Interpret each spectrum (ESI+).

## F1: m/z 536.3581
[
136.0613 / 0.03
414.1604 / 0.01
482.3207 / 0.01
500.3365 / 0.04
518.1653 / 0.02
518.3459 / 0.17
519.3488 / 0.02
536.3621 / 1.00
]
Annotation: Mass differences fit H2O to 518.3459. Small ions: 136.0613 C5H6N5+. Observed at 5.7 min.

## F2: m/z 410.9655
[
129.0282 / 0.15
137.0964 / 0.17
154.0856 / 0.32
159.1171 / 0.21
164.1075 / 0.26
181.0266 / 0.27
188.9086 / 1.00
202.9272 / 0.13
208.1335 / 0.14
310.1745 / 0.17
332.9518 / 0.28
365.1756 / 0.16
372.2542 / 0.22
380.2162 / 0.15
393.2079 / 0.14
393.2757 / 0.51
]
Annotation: Likely inorganic or metal-containing ion. A better scan would help confirm this. Confidence 0.78. Observed at 5.7 min.

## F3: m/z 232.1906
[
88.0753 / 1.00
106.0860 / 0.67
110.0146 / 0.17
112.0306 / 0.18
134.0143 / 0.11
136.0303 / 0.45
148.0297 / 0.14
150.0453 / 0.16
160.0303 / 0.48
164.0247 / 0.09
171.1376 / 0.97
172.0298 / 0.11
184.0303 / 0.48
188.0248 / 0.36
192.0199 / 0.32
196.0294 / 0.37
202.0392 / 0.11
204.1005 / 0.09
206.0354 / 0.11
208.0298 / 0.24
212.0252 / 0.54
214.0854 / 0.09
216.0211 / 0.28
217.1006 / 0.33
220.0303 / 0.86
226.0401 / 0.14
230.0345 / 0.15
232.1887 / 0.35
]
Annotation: Likely formula C12H25NO3 ([M+H]+, ion C12H26NO3+). Observed at 5.7 min.

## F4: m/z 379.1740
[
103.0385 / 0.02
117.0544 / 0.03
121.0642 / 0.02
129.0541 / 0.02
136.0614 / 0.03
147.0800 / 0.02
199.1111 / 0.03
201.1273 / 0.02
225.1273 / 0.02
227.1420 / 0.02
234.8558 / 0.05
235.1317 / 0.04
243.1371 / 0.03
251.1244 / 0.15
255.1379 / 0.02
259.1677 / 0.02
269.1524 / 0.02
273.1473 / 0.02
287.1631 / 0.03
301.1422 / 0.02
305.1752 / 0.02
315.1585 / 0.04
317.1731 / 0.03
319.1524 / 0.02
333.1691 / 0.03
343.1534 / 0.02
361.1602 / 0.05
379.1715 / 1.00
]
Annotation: Likely formula C20H26O7 ([M+H]+, ion C20H27O7+). A better scan would help confirm this. Confidence 0.76. Observed at 5.8 min.
Peak formulas, by exact mass: m/z 103.0385 C4H7O3+; m/z 117.0544 C5H9O3+; m/z 121.0642 C8H9O+; m/z 129.0541 C6H9O3+; m/z 147.0800 C10H11O+; m/z 199.1111 C14H15O+; m/z 201.1273 C14H17O+; m/z 225.1273 C16H17O+; m/z 227.1420 C16H19O+; m/z 235.1317 C14H19O3+; m/z 243.1371 C16H19O2+; m/z 259.1677 C17H23O2+; m/z 269.1524 C18H21O2+; m/z 273.1473 C17H21O3+; m/z 287.1631 C18H23O3+ (loss of C2H4O4); m/z 301.1422 C18H21O4+ (loss of C2H6O3); m/z 315.1585 C19H23O4+ (loss of CH2O2 + H2O); m/z 317.1731 C19H25O4+ (loss of CH2O3); m/z 319.1524 C18H23O5+ (loss of C2H4O2); m/z 333.1691 C19H25O5+ (loss of CH2O2); m/z 343.1534 C20H23O5+ (loss of 2 H2O); m/z 379.1715 precursor

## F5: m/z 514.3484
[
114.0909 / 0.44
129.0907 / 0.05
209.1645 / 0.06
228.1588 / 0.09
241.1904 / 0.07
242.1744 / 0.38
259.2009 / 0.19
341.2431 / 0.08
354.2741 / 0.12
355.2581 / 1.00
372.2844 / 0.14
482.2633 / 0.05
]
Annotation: [M+H]+ of C26H47N3O7, probably COC(=O)CCCCCNC(=O)CCCCCNC(=O)CCCCCNC(=O)CCCCC(=O)OC. Confidence 0.74. Observed at 5.8 min.
Peak formulas, by exact mass: m/z 114.0909 C6H12NO+; m/z 129.0907 C7H13O2+ from *CCCCCC(=O)OC; m/z 209.1645 C12H21N2O+; m/z 228.1588 C12H22NO3+; m/z 241.1904 C13H25N2O2+; m/z 242.1744 C13H24NO3+ from *CCCCCC(=O)NCCCCCC(=O)OC; m/z 259.2009 C13H27N2O3+ from *NCCCCCC(=O)NCCCCCC(=O)OC; m/z 341.2431 C18H33N2O4+; m/z 354.2741 C19H36N3O3+; m/z 355.2581 C19H35N2O4+ from *CCCCCC(=O)NCCCCCC(=O)NCCCCCC(=O)OC; m/z 372.2844 C19H38N3O4+ from *NCCCCCC(=O)NCCCCCC(=O)NCCCCCC(=O)OC
Chance of each structure for C26H47N3O7 [M+H]+: COC(=O)CCCCCNC(=O)CCCCCNC(=O)CCCCCNC(=O)CCCCC(=O)OC, p=74%; something else, p=26%

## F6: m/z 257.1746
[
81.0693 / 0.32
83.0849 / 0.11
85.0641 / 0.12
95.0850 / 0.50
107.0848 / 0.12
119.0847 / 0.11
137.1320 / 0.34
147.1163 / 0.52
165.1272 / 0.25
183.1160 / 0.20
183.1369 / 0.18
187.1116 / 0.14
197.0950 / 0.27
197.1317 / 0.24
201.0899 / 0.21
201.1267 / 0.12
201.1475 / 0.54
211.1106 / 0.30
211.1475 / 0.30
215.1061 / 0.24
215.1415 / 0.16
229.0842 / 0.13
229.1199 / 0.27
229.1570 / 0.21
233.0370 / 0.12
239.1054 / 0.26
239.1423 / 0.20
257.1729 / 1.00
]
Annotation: Tentative composition C14H25O4+. Confidence 0.83. Observed at 5.8 min.
Peak formulas, by exact mass: m/z 81.0693 C6H9+; m/z 83.0849 C6H11+; m/z 85.0641 C5H9O+; m/z 95.0850 C7H11+; m/z 107.0848 C8H11+; m/z 119.0847 C9H11+; m/z 137.1320 C10H17+; m/z 147.1163 C11H15+; m/z 165.1272 C11H17O+ (loss of C3H8O3); m/z 183.1369 C11H19O2+ (loss of C3H6O2); m/z 187.1116 C13H15O+ (loss of CH10O3); m/z 201.1475 C11H21O3+ (loss of C3H4O); m/z 257.1729 precursor

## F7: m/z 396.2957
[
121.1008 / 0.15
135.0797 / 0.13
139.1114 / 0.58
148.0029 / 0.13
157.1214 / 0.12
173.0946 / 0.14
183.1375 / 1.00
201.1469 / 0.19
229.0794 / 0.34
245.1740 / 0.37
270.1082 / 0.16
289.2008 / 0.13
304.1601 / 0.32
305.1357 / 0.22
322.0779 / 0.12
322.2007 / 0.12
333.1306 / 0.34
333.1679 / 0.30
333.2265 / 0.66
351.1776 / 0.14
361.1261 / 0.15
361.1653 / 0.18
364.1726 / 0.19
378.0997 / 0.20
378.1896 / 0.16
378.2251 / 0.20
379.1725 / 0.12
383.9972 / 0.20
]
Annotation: Tentative composition C19H42NO7+. A better scan would help confirm this. Observed at 5.9 min.

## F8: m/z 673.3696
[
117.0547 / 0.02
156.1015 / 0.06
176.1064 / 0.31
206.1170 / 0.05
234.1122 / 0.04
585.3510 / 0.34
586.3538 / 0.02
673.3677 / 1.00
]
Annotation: Small ions: 156.1015 C8H14NO2+, 117.0547 C5H9O3+. Observed at 5.9 min.

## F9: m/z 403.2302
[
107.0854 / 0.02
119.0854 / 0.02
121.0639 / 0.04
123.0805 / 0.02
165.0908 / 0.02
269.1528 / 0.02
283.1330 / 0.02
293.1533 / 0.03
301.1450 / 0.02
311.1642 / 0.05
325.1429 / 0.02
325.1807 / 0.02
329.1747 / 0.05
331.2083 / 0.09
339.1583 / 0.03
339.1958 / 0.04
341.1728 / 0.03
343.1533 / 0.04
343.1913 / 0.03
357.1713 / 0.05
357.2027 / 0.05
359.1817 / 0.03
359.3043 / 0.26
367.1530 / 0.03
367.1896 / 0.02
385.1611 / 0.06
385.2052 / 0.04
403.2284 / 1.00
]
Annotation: The ion is C18H36NaO8+. A better scan would help confirm this. Observed at 6.0 min.

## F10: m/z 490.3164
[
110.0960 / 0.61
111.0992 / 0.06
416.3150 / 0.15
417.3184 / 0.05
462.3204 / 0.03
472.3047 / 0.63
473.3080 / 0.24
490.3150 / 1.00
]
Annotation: Tentative composition C28H44NO6+. Confidence 0.62. Observed at 6.0 min.
Peak formulas, by exact mass: m/z 110.0960 C7H12N+; m/z 416.3150 C26H42NO3+ (loss of C2H2O3); m/z 462.3204 C27H44NO5+ (loss of CO); m/z 472.3047 C28H42NO5+ (loss of H2O); m/z 490.3150 precursor
Chance of each structure for C28H43NO6 [M+H]+: Borrelidin, CC1CC(C)CC(C)C(O)C(C#N)=CC=CCC(C2CCCC2C(=O)O)OC(=O)CC(O)C(C)C1, p=18%; something else, p=82%

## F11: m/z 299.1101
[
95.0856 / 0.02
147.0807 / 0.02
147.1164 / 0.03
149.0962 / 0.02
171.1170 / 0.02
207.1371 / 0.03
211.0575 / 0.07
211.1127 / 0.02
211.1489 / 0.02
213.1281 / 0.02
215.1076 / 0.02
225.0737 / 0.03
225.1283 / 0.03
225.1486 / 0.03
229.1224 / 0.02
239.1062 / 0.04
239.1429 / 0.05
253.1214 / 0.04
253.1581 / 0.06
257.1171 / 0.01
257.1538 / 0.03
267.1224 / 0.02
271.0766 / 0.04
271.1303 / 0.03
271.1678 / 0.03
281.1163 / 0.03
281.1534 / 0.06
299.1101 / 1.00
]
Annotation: Likely calcium adduct ion: CaC12H23N2O2S+. Confidence 0.62. Observed at 6.1 min.

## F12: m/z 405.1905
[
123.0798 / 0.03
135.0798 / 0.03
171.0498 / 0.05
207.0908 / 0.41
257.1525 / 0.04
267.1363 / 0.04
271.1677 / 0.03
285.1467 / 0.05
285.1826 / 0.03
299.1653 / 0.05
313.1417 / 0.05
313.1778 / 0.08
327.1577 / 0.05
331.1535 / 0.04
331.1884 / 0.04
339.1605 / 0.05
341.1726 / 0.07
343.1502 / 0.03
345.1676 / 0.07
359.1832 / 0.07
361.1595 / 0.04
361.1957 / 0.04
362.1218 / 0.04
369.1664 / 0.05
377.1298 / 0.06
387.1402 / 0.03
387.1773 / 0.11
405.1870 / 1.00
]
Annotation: The ion is C22H29O7+. A better scan would help confirm this. Observed at 6.1 min.

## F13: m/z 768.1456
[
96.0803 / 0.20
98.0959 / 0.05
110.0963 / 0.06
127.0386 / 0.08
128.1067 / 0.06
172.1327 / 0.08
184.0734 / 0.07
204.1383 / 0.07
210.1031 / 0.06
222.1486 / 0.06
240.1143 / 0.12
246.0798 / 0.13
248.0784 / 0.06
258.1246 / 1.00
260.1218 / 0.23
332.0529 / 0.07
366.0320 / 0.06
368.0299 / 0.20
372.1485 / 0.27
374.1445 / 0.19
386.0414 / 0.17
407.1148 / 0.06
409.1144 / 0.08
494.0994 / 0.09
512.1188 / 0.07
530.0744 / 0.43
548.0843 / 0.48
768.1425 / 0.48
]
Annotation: Small ions: 172.1327 C9H18NO2+, 128.1067 C7H14NO+, 127.0386 C6H7O3+, 110.0963 C7H12N+, 98.0959 C6H12N+, 96.0803 C6H10N+. Observed at 6.1 min.

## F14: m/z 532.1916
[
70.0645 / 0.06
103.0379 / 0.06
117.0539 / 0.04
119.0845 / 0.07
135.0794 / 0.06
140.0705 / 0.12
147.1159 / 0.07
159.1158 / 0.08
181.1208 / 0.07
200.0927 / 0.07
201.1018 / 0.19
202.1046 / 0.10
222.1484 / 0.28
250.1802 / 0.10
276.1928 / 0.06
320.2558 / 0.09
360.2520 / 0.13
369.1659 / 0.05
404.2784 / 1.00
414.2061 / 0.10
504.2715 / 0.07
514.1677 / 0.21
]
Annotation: Small ions: 159.1158 C12H15+, 147.1159 C11H15+, 140.0705 C7H10NO2+, 119.0845 C9H11+, 70.0645 C4H8N+. Observed at 6.1 min.

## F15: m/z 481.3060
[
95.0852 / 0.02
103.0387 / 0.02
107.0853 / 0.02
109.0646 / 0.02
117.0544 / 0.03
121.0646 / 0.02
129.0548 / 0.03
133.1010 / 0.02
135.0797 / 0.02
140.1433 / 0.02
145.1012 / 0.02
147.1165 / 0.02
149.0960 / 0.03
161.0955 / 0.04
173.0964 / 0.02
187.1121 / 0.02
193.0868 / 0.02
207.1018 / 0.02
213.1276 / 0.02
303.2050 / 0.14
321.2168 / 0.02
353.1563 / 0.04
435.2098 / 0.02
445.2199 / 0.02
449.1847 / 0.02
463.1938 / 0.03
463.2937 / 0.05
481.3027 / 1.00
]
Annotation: Tentative composition C29H41N2O4+. A better scan would help confirm this. Confidence 0.78. Observed at 6.1 min.
Peak formulas, by exact mass: m/z 95.0852 C7H11+; m/z 103.0387 C4H7O3+; m/z 107.0853 C8H11+; m/z 109.0646 C7H9O+; m/z 117.0544 C5H9O3+; m/z 121.0646 C8H9O+; m/z 129.0548 C6H9O3+; m/z 133.1010 C10H13+; m/z 135.0797 C9H11O+; m/z 140.1433 C9H18N+; m/z 145.1012 C11H13+; m/z 147.1165 C11H15+; m/z 149.0960 C10H13O+; m/z 161.0955 C11H13O+; m/z 303.2050 C18H27N2O2+; m/z 321.2168 C18H29N2O3+; m/z 463.2937 C29H39N2O3+ (loss of H2O); m/z 481.3027 precursor

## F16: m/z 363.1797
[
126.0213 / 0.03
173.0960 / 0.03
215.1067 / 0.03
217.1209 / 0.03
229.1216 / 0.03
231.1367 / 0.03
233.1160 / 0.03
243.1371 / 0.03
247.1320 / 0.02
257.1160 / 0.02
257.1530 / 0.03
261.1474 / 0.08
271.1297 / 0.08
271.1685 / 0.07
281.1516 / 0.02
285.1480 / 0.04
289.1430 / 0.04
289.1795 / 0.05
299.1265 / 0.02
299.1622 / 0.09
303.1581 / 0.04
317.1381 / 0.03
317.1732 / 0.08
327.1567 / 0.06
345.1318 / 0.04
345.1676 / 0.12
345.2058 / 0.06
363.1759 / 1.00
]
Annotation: Mass differences fit H2O to 345.1676, 2 H2O to 327.1567, CH2O2 to 317.1732, CH2O2 + H2O to 299.1622. Observed at 6.2 min.

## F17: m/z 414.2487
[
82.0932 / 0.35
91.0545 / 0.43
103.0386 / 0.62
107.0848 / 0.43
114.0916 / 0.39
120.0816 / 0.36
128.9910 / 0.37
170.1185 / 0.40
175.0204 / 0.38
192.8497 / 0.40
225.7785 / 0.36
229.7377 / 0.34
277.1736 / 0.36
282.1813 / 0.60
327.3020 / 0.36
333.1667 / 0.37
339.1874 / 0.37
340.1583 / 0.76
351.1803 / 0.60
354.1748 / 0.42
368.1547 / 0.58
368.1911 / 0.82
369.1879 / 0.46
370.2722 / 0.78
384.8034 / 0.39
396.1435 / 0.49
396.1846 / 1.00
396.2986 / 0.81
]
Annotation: Tentative composition C21H36NO7+. A better scan would help confirm this. Observed at 6.2 min.

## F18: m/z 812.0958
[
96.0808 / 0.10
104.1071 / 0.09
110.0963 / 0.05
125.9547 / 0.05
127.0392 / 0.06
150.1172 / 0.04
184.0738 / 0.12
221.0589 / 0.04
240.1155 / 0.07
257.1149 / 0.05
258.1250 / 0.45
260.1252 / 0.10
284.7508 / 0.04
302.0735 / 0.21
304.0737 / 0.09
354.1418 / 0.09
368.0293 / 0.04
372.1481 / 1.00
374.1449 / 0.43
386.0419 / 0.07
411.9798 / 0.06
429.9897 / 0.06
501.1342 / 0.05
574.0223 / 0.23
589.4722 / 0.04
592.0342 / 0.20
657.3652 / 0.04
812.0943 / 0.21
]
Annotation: Small ions: 104.1071 C5H14NO+, 96.0808 C6H10N+. Observed at 6.2 min.

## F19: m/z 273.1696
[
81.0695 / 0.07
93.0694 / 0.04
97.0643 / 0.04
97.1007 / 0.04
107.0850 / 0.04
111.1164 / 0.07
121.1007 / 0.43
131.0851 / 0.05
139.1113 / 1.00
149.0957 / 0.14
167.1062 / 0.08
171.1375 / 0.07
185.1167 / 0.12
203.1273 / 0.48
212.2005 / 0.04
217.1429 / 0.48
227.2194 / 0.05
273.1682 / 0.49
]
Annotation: Likely formula C14H24O5 ([M+H]+, ion C14H25O5+). Confidence 0.78. Observed at 6.2 min.
Peak formulas, by exact mass: m/z 81.0695 C6H9+; m/z 93.0694 C7H9+; m/z 97.0643 C6H9O+; m/z 97.1007 C7H13+; m/z 107.0850 C8H11+; m/z 111.1164 C8H15+; m/z 121.1007 C9H13+; m/z 131.0851 C10H11+; m/z 139.1113 C9H15O+; m/z 149.0957 C10H13O+; m/z 167.1062 C10H15O2+; m/z 171.1375 C10H19O2+; m/z 185.1167 C10H17O3+ (loss of C4H8O2); m/z 203.1273 C10H19O4+ (loss of C4H6O); m/z 217.1429 C11H21O4+ (loss of C3H4O); m/z 273.1682 precursor

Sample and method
Source given for the study: environmental samples
Instrument: LTQ Orbitrap Elite
Study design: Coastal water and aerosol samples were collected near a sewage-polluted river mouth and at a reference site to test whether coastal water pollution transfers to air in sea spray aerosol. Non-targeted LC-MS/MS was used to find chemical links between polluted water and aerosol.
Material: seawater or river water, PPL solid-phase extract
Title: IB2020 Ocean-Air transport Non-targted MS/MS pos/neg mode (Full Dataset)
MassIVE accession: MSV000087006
